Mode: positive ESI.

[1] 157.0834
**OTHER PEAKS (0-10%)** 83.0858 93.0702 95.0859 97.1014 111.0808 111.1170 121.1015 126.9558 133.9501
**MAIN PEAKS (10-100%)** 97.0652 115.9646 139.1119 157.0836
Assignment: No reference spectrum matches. No confident formula. RT 303 s.

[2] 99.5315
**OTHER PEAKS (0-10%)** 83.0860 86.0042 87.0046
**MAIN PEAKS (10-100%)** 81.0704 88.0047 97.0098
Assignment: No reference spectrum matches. No confident formula. RT 304 s.

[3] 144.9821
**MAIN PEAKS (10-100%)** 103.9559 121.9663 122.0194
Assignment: Likely inorganic or metal-containing ion. (p = 0.80). RT 305 s.

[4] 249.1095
**OTHER PEAKS (0-10%)** 85.0654 [C5H9O+] 160.1247 190.1590
**MAIN PEAKS (10-100%)** 150.0676 [C9H10O2+•] 161.0961 [C11H13O+ (CH5NaO3 lost)] 249.1095 [C12H18NaO4+ (precursor)]
Assignment: Tentative composition C12H18NaO4+. A better scan would help confirm this. (p = 0.86). RT 306 s.

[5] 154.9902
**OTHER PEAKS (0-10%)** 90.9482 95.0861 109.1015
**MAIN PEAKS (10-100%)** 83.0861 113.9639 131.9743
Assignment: Probably not a sample metabolite as such: iron adduct ion, FeC4H7N2O+. (p = 0.92). RT 306 s.

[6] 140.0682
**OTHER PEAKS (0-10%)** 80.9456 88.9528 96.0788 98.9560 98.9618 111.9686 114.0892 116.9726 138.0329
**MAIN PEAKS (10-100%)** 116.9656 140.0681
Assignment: Likely inorganic or metal-containing ion. (p = 0.80). RT 308 s.

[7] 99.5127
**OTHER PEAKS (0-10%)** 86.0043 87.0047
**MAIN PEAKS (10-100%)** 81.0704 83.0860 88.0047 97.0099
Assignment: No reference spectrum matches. No confident formula. RT 308 s.

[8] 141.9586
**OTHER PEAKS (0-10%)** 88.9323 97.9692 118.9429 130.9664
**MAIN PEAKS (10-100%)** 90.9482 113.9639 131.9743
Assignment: Likely inorganic or metal-containing ion. (p = 0.80). RT 308 s.

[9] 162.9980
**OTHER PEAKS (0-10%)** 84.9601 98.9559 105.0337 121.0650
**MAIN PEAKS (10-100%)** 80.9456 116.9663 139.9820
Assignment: Likely inorganic or metal-containing ion. (p = 0.80). RT 308 s.

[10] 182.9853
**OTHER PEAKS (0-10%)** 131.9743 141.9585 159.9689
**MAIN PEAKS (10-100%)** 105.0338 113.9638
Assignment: Likely inorganic or metal-containing ion. (p = 0.80). RT 309 s.

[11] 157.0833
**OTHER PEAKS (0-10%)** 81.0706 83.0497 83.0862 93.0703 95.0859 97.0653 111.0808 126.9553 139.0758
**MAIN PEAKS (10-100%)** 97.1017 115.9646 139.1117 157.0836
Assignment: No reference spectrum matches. No confident formula. By mass alone: 83.0497 C5H7O+. RT 309 s.

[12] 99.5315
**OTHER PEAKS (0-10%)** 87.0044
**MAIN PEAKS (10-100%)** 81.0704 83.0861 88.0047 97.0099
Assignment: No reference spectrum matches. No confident formula. RT 310 s.

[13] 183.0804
**OTHER PEAKS (0-10%)** 131.9742 141.9585 159.9691
**MAIN PEAKS (10-100%)** 105.0338 [C7H5O+ (C6H6 lost)] 113.9639 183.0804 [C13H11O+ (precursor)]
Assignment: Tentatively Benzophenone, O=C(c1ccccc1)c1ccccc1 or a related isomer (C13H10O, [M+H]+). Class: Benzene and substituted derivatives. (p = 0.67). RT 311 s.
Possible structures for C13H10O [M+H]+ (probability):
  Benzophenone, O=C(c1ccccc1)c1ccccc1 (47%)
  other (53%)

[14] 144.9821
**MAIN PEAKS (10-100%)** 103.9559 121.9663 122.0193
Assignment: Likely inorganic or metal-containing ion. (p = 0.80). RT 311 s.

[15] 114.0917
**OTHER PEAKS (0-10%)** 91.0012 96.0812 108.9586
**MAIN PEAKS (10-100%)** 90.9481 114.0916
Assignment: Tentative composition C6H12NO+. A better scan would help confirm this. RT 313 s.

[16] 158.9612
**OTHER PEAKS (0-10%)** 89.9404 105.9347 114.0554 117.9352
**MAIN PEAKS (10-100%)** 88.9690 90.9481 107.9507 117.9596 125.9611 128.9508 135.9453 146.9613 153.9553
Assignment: Likely inorganic or metal-containing ion. (p = 0.80). RT 314 s.

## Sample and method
Sample origin: Streptomyces albus
Mass spectrometer: Q Exactive
Preparation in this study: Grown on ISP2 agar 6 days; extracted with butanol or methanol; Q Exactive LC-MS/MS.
Study design: Streptomyces albus J1074 was grown on ISP2 agar for 6 days and extracted with butanol and methanol. An uninoculated ISP2 agar extract serves as the medium blank for metabolite profiling.
Strain: J1074
Medium: ISP2 agar
Time: 6 days
Project: Streptomyces albus J1074
